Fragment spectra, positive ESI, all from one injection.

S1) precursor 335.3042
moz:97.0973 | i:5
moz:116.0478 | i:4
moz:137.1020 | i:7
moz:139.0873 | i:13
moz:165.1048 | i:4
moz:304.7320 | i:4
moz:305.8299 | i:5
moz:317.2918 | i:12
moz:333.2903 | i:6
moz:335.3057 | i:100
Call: Ion formula probably C21H39N2O+. This scan alone may not settle the call. Retention time: 652 s.

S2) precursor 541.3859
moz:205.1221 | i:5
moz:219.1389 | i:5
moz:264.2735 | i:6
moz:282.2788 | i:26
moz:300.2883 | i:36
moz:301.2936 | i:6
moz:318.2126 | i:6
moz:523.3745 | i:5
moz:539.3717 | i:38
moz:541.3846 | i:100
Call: Ion formula probably C34H53O5+. This scan alone may not settle the call. Retention time: 652 s.

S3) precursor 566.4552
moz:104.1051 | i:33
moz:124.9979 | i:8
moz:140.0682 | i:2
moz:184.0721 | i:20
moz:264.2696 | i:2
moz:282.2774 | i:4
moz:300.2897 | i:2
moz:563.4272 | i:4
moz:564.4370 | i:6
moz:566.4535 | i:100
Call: Composition C30H65NO6P+; not identified further. This scan alone may not settle the call. Retention time: 653 s.

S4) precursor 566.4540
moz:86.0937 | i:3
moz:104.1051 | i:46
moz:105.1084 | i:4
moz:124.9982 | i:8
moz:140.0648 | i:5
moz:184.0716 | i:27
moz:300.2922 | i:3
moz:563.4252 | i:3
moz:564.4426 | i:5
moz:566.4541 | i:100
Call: Composition C30H65NO6P+; not identified further. This scan alone may not settle the call. Retention time: 654 s.

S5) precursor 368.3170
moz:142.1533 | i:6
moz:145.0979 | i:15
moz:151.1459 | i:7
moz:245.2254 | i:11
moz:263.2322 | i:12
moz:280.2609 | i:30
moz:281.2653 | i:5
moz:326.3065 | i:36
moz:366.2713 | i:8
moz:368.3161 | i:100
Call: Ion formula probably C22H42NO3+. This scan alone may not settle the call. Retention time: 654 s.

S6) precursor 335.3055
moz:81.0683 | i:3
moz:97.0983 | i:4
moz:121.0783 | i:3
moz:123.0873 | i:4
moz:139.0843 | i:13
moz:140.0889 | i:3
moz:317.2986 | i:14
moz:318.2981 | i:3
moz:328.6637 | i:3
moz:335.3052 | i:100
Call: Ion formula probably C21H39N2O+. This scan alone may not settle the call. Retention time: 654 s.

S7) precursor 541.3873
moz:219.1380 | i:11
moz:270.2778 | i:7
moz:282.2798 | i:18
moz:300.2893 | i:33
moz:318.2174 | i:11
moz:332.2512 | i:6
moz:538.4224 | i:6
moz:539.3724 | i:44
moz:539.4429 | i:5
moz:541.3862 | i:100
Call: Ion formula probably C34H53O5+. This scan alone may not settle the call. Retention time: 654 s.

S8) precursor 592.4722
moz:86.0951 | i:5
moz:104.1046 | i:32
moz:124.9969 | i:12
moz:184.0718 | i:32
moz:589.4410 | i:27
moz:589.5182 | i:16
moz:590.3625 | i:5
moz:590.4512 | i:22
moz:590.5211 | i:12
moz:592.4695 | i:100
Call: Composition C32H67NO6P+; not identified further. This scan alone may not settle the call. Retention time: 657 s.

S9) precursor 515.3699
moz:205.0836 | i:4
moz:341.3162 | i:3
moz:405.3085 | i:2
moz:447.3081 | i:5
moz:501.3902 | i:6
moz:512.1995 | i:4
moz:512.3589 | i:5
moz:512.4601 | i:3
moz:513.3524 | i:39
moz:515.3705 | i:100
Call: Ion formula probably C30H52NaO5+. Retention time: 658 s.

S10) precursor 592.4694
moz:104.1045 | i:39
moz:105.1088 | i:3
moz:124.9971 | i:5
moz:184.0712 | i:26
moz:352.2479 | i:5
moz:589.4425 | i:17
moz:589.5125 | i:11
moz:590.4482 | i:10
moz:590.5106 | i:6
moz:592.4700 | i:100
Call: Composition C32H67NO6P+; not identified further. Retention time: 661 s.

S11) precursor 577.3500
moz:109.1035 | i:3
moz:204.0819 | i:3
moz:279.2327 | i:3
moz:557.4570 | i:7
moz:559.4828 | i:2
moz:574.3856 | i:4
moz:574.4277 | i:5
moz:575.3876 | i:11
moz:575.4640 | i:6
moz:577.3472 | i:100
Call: Ion formula probably C34H50NaO6+. Another ion of the same compound would help confirm this. Retention time: 661 s.

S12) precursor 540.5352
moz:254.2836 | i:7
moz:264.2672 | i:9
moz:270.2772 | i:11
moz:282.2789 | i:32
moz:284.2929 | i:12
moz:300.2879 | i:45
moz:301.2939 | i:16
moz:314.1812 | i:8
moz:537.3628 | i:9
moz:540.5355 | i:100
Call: Ion formula probably C34H70NO3+. Retention time: 662 s.

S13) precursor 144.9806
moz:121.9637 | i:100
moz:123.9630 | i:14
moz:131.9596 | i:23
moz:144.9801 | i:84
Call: Likely inorganic or metal-containing ion. (p = 0.80). Retention time: 665 s.

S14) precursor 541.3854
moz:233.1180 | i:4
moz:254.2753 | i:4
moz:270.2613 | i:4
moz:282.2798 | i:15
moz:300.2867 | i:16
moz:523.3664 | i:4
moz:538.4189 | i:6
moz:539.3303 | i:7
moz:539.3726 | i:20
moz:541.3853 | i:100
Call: Ion formula probably C34H53O5+. This scan alone may not settle the call. Retention time: 668 s.

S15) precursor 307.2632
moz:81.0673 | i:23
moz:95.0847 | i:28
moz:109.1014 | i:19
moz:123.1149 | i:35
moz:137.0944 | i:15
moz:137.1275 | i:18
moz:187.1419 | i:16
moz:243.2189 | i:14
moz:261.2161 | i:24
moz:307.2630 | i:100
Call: Composition C20H35O2+; not identified further. Retention time: 670 s.

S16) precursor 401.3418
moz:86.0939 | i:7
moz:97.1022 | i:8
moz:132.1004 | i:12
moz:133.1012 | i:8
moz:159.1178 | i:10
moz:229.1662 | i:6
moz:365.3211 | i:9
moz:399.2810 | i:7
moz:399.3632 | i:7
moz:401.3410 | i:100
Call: Composition C27H45O2+; not identified further. This scan alone may not settle the call. Retention time: 671 s.

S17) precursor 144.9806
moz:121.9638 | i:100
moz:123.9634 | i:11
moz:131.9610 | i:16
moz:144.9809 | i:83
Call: Likely inorganic or metal-containing ion. (p = 0.80). Retention time: 671 s.

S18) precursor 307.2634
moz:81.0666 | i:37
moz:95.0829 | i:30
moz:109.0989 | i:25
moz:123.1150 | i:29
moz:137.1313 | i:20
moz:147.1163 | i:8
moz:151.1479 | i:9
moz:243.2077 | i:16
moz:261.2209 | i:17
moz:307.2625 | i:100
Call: Composition C20H35O2+; not identified further. This scan alone may not settle the call. Some main peaks are unassigned, so the spectrum may be mixed. Retention time: 671 s.

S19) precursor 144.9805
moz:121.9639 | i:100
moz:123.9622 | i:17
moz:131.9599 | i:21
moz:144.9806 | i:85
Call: Likely inorganic or metal-containing ion. (p = 0.80). Retention time: 672 s.

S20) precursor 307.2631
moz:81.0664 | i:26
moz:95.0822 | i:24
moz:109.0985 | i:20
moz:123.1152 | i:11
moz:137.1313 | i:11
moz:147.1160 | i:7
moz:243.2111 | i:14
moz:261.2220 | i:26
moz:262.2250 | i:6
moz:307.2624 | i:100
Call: Composition C20H35O2+; not identified further. This scan alone may not settle the call. Retention time: 672 s.

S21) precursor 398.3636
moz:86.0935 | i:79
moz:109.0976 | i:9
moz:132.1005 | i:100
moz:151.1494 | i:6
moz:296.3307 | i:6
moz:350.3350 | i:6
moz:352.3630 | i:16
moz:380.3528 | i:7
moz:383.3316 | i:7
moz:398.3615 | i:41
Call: [M+H]+ of C24H47NO3; a weak lead is 4-methyl-2-(octadecanoylamino)pentanoic acid, CCCCCCCCCCCCCCCCCC(=O)NC(CC(C)C)C(=O)O or something close to it. This scan alone may not settle the call. (p = 0.53). Retention time: 673 s.
Candidates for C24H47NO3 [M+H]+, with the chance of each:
- 4-methyl-2-(octadecanoylamino)pentanoic acid, CCCCCCCCCCCCCCCCCC(=O)NC(CC(C)C)C(=O)O 0.29
- 2-(octadecanoylamino)hexanoic acid, CCCCCCCCCCCCCCCCCC(=O)NC(CCCC)C(=O)O 0.09
- something else 0.62
Assigned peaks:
- 132.1005 C6H14NO2+
- 296.3307 C20H42N+
- 398.3615 precursor

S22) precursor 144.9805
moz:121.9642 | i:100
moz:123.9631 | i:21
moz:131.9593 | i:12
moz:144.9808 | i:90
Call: Likely inorganic or metal-containing ion. (p = 0.80). Retention time: 673 s.

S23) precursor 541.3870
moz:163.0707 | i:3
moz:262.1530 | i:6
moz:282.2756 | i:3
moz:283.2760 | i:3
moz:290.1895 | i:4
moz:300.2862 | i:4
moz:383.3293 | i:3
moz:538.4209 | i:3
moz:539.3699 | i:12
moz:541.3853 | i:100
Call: Ion formula probably C34H53O5+. This scan alone may not settle the call. Retention time: 676 s.

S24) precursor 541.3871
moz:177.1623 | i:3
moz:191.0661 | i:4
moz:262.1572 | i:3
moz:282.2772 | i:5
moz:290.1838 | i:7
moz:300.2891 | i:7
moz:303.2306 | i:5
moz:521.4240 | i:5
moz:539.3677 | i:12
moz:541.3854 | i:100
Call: Ion formula probably C34H53O5+. This scan alone may not settle the call. Retention time: 678 s.

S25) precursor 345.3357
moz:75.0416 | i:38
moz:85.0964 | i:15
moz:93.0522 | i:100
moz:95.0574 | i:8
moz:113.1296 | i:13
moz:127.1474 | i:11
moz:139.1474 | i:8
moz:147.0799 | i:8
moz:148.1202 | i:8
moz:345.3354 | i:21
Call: Ion formula probably C21H45O3+. Some main peaks are unassigned, so the spectrum may be mixed. Retention time: 679 s.

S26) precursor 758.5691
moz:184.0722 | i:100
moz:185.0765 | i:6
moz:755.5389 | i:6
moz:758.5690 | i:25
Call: Tentatively the lipid PC 34:2 (C42H80NO8P, [M+H]+). (p = 0.54). Retention time: 680 s.
Assigned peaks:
- 184.0722 C5H15NO4P+
- 758.5690 precursor

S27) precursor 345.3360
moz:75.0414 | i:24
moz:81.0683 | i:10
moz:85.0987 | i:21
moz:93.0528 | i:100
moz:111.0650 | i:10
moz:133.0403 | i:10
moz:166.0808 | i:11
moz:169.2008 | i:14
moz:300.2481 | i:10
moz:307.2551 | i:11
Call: Ion formula probably C21H45O3+. Some main peaks are unassigned, so the spectrum may be mixed. Retention time: 680 s.

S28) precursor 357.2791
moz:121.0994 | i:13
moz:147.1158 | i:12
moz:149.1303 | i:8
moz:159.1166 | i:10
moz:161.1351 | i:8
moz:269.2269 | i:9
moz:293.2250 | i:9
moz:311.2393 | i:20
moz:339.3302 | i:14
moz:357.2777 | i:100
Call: Composition C24H37O2+; not identified further. Retention time: 681 s.

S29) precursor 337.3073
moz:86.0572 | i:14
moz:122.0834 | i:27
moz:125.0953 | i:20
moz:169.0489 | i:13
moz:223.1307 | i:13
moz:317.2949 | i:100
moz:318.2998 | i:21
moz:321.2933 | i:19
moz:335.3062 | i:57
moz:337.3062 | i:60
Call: Low-mass fragments fit 125.0953 C8H13O+. No confident formula. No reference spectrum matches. Retention time: 683 s.

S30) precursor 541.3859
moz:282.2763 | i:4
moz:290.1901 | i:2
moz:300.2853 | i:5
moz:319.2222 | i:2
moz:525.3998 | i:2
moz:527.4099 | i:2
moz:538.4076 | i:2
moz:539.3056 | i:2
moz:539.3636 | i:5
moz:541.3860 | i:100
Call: Ion formula probably C34H53O5+. This scan alone may not settle the call. Retention time: 683 s.

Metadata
Species: Mus musculus
Acquired on: maXis
Study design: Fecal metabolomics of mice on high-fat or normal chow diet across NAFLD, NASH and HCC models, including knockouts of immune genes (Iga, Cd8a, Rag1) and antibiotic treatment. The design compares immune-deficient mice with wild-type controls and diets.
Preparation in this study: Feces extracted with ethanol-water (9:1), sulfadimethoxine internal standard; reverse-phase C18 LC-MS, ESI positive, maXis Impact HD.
Run details: strain: C57Bl/6; antibiotics: none; method: reverse phase C18, ESI positive, maXis Impact HD; genotype: Iga knockout; treatment: high-fat diet; material: feces; time: 11 months; extract: ethanol-water (9:1); health: NASH, HCC, no IgA
Project: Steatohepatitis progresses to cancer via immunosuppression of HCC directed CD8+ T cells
